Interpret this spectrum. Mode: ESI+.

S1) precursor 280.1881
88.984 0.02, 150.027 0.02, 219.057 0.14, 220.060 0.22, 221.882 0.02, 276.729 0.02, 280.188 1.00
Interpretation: Composition C14H27NNaO3+; not identified further. This ion alone may not settle the call. Retention 552 s.

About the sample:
Source given for the study: environmental samples
MS platform: Q Exactive
This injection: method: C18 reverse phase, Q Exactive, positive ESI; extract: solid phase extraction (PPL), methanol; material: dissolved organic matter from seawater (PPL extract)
Data set: Lab ETNP 2017 and 2018
MassIVE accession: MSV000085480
